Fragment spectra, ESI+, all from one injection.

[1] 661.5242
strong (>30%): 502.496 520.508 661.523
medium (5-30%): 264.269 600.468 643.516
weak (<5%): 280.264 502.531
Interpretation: Losses from the precursor: H2O to 643.516, C2H8NO4P to 520.508. Ranked ion formulas (unconfirmed): C38H69N4O5+ 0.16. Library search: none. It comes off at 6.0 min.

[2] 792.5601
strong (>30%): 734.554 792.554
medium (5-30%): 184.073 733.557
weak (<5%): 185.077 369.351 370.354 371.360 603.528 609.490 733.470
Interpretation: Tentative composition C45H79NO8P+. It comes off at 6.2 min.
Peaks:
- 792.554 C45H79NO8P+ (precursor)
- 733.557 C44H78O6P+
- 184.073 C5H15NO4P+

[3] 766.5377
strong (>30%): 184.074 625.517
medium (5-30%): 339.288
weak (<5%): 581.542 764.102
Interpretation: The ion is C43H77NO8P+. It comes off at 6.5 min.

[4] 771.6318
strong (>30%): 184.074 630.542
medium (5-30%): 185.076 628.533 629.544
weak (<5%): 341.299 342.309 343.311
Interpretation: Tentatively the lipid SM 39:2;O2 (C44H87N2O6P, [M+H]+). It comes off at 7.0 min.
Peaks:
- 184.074 C5H15NO4P+

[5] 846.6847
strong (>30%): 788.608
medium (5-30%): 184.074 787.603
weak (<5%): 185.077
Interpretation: Tentative composition C48H95NO8P+. The selected precursor is its M+2 isotope peak. It comes off at 7.0 min.

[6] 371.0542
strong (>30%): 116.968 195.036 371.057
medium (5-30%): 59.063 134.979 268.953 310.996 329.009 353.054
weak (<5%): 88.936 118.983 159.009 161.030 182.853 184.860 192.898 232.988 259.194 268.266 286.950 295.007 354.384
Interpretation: Likely metal adduct ion. It comes off at 7.1 min.

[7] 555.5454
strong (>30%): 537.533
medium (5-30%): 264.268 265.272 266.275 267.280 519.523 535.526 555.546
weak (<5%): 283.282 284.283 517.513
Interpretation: Ranked ion formulas (unconfirmed): C34H71N2O3+ 0.95. The first would be C34H70N2O3 as [M+H]+. Under C34H71N2O3+: assigned ions: 537.533 C34H69N2O2+, 519.523 C34H67N2O+, 264.268 C18H34N+. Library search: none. It comes off at 7.2 min.

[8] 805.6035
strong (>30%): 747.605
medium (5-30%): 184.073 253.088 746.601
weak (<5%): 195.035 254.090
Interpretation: Tentative composition C48H86O7P+. Another ion of the same compound would help confirm this. It comes off at 7.2 min.
Peaks:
- 747.605 C46H84O5P+
- 253.088 C16H13O3+
- 184.073 C9H12O4+•

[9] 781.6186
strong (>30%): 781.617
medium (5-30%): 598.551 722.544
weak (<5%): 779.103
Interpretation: C43H87N2NaO6P+; most likely C43H87N2O6P as [M+Na]+. No structure assigned. It comes off at 7.3 min.
Peaks:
- 781.617 C43H87N2NaO6P+ (precursor)
- 722.544 C40H78NNaO6P+

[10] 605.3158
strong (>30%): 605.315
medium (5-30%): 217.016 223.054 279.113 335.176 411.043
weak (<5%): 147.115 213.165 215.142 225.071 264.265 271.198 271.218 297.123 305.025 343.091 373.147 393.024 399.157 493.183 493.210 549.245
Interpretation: Tentative composition C33H51O6P2+. This spectrum alone may not be enough to confirm it. It comes off at 7.7 min.

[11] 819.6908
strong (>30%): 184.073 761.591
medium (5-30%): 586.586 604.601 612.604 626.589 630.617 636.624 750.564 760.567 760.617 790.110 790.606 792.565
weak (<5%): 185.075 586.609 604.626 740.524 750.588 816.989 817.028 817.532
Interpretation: Tentative composition C46H96N2O7P+. It comes off at 7.8 min.

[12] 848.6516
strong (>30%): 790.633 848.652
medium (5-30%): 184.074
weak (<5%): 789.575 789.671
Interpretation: Tentative composition C50H91NO7P+. This scan alone may not settle the call. It comes off at 7.8 min.

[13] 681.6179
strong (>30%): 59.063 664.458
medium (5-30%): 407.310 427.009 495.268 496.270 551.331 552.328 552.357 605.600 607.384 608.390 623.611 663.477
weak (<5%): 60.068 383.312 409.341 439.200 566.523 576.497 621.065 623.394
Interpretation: Tentative composition C41H81N2O5+. Another ion of the same compound would help confirm this. It comes off at 8.6 min.

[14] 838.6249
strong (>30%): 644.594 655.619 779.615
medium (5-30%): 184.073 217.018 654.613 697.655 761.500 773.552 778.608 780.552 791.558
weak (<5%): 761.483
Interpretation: Tentatively the lipid PC 38:1 (C46H90NO8P, [M+Na]+). Another ion of the same compound would help confirm this. It comes off at 8.6 min.
Peaks:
- 780.552 C42H80NNaO8P+
- 778.608 C44H86NNaO6P+
- 655.619 C41H84O3P+

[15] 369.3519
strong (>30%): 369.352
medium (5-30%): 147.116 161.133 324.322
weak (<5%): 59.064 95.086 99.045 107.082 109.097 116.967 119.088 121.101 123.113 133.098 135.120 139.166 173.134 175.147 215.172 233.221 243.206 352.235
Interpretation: The ion is C27H45+. May be an in-source fragment. It comes off at 8.6 min.

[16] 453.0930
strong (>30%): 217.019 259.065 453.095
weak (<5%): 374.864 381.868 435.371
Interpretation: Ranked ion formulas (unconfirmed): C17H22N2NaO9S+ 0.13. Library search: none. It comes off at 8.7 min.

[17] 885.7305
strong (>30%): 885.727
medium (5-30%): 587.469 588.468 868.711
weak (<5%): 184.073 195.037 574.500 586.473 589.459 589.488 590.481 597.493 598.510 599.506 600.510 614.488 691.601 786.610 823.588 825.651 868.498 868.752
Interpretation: Tentative composition C55H98NO7+. The selected precursor is its M+1 isotope peak. It comes off at 8.9 min.

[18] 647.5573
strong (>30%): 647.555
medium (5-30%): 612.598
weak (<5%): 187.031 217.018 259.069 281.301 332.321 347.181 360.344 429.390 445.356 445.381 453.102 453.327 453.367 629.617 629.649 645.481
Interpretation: The ion is C39H76NaO5+. Another ion of the same compound would help confirm this. It comes off at 9.0 min.

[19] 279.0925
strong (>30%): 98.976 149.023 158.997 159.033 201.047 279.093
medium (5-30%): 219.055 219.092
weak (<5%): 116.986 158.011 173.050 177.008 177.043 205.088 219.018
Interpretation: The ion is C18H16OP+. Much of the strong signal is not assigned to this ion. It comes off at 9.1 min.

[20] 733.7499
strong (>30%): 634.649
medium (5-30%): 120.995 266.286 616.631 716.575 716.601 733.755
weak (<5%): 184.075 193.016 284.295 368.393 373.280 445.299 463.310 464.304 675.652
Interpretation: Ranked ion formulas (unconfirmed): C48H97N2O2+ 0.16. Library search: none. It comes off at 9.1 min.

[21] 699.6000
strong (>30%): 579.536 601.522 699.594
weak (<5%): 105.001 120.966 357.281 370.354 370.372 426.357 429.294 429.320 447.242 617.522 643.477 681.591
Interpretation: Tentative composition C44H84KO3+. Another ion of the same compound would help confirm this. It comes off at 9.1 min.

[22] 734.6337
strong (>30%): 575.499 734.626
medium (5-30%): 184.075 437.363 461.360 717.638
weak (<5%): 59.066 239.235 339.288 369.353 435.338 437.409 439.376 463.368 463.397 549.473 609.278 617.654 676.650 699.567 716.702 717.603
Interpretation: Tentative composition C45H84NO6+. This scan alone may not settle the call. It comes off at 9.2 min.

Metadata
Sample origin: Homo sapiens
This injection: time: about 3 weeks, before tenth ECT; method: QTOF positive mode; treatment: electroconvulsive therapy; clinical group: treatment-resistant depression; material: blood plasma
Project: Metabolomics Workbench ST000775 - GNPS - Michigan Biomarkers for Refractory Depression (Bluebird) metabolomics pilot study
